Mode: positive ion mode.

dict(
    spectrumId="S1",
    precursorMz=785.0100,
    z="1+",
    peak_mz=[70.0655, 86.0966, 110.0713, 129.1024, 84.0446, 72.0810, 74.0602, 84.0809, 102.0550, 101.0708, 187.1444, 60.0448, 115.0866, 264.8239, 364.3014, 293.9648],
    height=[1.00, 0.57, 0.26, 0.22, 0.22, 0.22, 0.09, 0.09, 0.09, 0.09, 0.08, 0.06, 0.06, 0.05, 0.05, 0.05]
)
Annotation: By mass alone: 129.1024 C6H13N2O+, 115.0866 C5H11N2O+, 102.0550 C4H8NO2+, 101.0708 C4H9N2O+, 86.0966 C5H12N+, 84.0809 C5H10N+, 84.0446 C4H6NO+, 74.0602 C3H8NO+, 72.0810 C4H10N+, 70.0655 C4H8N+, 60.0448 C2H6NO+. Possible markers: 86.0966 (leucine or isoleucine immonium), 84.0446 (glutamate or glutamine fragment), 70.0655 (proline immonium). Retention time: 5.3 min.

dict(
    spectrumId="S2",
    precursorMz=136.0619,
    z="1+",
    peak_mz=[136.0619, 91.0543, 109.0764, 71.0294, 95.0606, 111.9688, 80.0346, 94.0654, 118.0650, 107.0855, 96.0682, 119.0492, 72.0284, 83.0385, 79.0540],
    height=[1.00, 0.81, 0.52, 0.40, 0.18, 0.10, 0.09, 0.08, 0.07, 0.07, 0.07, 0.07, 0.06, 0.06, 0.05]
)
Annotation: Best ion formula, uncertain: C5H6N5+. This spectrum alone may not be enough to confirm it. Retention time: 5.7 min.

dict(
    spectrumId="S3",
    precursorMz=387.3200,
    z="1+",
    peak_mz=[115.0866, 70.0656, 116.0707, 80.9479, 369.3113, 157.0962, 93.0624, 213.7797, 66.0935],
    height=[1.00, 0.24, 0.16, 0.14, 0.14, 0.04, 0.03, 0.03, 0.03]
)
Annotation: Tentatively 3-hydroxyhexadecanoyl ornithine, CCCCCCCCCCCCCC(O)CC(=O)NC(CCCN)C(=O)O or a related isomer (C21H42N2O4, [M+H]+). Class: Carboxylic acids and derivatives. Retention time: 6.1 min.
Candidates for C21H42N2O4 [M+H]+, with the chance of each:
3-hydroxyhexadecanoyl ornithine, CCCCCCCCCCCCCC(O)CC(=O)NC(CCCN)C(=O)O: 55%
other: 45%
Peak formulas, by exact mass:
70.0656 C4H8N+
115.0866 C5H11N2O+
116.0707 C5H10NO2+
369.3113 C21H41N2O3+ (H2O lost)

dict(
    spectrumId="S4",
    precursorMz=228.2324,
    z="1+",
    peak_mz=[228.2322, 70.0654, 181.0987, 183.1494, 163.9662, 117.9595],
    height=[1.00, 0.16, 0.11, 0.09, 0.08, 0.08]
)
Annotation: C14H30NO+; most likely C14H29NO as [M+H]+. No structure assigned. Retention time: 6.4 min.

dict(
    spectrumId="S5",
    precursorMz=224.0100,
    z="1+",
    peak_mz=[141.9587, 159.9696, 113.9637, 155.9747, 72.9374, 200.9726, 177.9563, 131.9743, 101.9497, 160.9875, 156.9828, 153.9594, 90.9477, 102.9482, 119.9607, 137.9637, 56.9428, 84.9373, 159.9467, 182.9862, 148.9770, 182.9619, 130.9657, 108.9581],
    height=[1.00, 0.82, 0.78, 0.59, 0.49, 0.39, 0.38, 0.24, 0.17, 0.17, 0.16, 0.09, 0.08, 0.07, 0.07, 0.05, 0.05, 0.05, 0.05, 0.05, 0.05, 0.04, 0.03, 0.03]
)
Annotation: Reads as inorganic or metal-containing ion. Retention time: 6.8 min.

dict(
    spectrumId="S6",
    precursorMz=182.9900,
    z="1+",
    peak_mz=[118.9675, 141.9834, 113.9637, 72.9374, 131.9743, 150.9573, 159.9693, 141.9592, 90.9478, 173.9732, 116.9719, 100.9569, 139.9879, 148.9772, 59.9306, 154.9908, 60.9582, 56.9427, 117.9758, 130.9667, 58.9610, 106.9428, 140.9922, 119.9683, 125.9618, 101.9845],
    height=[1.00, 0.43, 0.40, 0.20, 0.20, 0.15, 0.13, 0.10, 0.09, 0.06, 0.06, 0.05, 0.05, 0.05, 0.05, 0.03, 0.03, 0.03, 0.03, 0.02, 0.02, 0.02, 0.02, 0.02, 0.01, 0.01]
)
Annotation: Reads as inorganic or metal-containing ion. Retention time: 7.1 min.

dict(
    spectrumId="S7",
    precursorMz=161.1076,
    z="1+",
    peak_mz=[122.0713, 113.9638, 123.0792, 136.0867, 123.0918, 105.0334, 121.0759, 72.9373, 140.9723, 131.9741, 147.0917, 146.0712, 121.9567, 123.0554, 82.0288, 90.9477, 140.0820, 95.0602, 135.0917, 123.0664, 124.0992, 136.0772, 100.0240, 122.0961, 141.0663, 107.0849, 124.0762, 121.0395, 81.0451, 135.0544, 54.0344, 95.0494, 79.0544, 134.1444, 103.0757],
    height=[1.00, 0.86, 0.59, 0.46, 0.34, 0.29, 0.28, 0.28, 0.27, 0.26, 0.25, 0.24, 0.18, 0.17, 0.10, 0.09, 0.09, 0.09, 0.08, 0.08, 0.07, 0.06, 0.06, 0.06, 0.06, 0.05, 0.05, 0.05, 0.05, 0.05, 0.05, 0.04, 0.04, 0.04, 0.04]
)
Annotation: By mass alone: 147.0917 C9H11N2+, 135.0917 C8H11N2+, 121.0759 C7H9N2+, 107.0849 C8H11+, 95.0602 C5H7N2+. Retention time: 8.8 min.

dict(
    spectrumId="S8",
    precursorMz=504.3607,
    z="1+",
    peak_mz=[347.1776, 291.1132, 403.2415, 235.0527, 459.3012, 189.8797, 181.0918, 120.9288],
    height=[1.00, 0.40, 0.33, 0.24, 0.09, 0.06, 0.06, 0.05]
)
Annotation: Candidate ion formulas, none certain: C30H51NO3P+ (score 0.20, explains 81%). Retention time: 9.5 min.

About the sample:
MS platform: Q Exactive
This injection: method: C18 RP-UHPLC positive, Q Exactive; run type: blank
Title: cheese cultures - Jan 2018
Tags: cheese, bacteria, fungi, untargeted
